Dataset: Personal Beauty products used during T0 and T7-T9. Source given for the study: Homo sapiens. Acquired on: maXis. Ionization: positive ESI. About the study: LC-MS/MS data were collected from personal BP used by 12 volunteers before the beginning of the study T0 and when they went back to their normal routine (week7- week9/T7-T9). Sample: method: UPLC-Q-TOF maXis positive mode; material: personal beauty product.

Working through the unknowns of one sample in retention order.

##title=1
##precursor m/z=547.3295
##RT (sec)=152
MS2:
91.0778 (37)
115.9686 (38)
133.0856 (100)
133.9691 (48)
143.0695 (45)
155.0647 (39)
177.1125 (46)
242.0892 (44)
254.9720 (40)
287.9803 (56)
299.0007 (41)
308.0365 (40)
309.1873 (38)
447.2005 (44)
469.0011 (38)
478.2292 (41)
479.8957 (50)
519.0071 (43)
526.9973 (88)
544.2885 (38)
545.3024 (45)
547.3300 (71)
Ion formula probably C24H51O13+. A better scan would help confirm this. Some main peaks are unassigned, so the spectrum may be mixed.

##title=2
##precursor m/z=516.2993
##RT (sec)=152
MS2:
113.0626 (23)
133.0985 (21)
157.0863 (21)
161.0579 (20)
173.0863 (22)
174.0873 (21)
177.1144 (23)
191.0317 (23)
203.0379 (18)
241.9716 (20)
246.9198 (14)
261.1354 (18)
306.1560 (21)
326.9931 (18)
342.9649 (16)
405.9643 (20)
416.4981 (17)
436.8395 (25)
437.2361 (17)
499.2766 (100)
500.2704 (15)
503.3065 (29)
Ion formula probably C22H46NO12+. A better scan would help confirm this.

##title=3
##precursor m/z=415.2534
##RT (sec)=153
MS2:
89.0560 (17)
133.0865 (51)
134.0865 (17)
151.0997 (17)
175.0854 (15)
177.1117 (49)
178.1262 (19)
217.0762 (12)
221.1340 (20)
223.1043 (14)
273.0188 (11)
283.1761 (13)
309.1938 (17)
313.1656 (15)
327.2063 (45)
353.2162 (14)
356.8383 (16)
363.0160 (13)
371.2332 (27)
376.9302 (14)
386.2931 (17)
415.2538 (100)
[M+H]+ of C18H38O10, probably Nonaethylene glycol, OCCOCCOCCOCCOCCOCCOCCOCCOCCO.

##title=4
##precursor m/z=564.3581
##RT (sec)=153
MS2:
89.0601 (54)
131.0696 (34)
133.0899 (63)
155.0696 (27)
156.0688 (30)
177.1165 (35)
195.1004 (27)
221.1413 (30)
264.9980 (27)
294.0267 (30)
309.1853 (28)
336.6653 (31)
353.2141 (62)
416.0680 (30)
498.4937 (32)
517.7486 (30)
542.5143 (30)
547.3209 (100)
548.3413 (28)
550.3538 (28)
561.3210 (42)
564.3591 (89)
Ion formula probably C24H54NO13+.

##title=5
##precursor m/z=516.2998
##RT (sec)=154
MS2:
89.0590 (21) C4H9O2+
111.0433 (32) C6H7O2+
133.0881 (63)
134.0910 (21)
155.0683 (29)
165.0023 (27) C4H5O7+
173.0742 (19)
177.1140 (29)
221.1370 (24) C10H21O5+
227.9676 (22)
229.0224 (28)
287.1542 (17)
290.1467 (34)
338.9160 (17)
384.1432 (16)
428.7705 (35)
481.2639 (28) C22H41O11+ (loss of H2O + NH3)
499.2763 (100) C22H43O12+ (loss of NH3)
500.2860 (15)
500.3419 (19)
503.3091 (14)
516.3013 (26) precursor
Ion formula probably C22H46NO12+. A better scan would help confirm this.

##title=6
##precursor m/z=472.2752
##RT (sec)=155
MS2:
87.0469 (7)
99.0434 (11) C5H7O2+
114.0646 (6)
125.0321 (7)
133.0852 (34)
147.1308 (6)
150.0800 (6)
239.1523 (6)
241.1528 (7)
287.1543 (7)
339.9599 (6)
350.1964 (6)
394.2617 (8)
413.2667 (6)
425.0041 (6)
453.3169 (6)
455.1642 (8)
455.2486 (100) C24H39O6S+ (loss of NH3)
455.3424 (10)
456.2509 (24)
458.4614 (6)
472.2741 (47) precursor
Ion formula probably C24H42NO6S+. This spectrum alone may not be enough to confirm it.

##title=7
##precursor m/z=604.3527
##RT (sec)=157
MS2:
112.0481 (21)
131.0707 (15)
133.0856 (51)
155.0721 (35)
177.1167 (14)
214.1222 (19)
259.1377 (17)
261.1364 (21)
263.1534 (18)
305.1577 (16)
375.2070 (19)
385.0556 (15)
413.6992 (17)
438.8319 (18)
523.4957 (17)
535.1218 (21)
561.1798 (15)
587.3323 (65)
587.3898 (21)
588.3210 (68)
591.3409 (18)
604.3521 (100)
Unknown.

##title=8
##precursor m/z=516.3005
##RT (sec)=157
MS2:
89.0590 (17) C4H9O2+
99.0401 (14)
107.0690 (19) C4H11O3+
125.0565 (15)
133.0868 (17) C6H13O3+
175.0986 (15)
177.1127 (15) C8H17O4+
217.0996 (14) C17H13+
235.1094 (14) C17H15O+
258.1466 (14)
303.9226 (14)
322.8577 (14)
367.1945 (13) C16H31O9+
428.2479 (18) C18H38NO10+ (loss of C4H8O2)
443.9440 (21)
470.7851 (14)
499.2705 (100) C22H43O12+ (loss of NH3)
500.2774 (14)
501.2760 (26)
502.2826 (14) C21H44NO12+ (loss of CH2)
503.3067 (22)
516.3026 (59) precursor
C22H46NO12+; most likely C22H42O12 as [M+NH4]+. No structure assigned. A better scan would help confirm this.
Ranked candidates for C22H42O12 [M+NH4]+: OCCOCCOCCOCCOC1COC2C(OCCOCCOCCOCCO)COC12, p=33%; O=C(CCCCC(=O)OCCOCCOCCOCCO)OCCOCCOCCOCCO, p=5%; none of these, p=62%
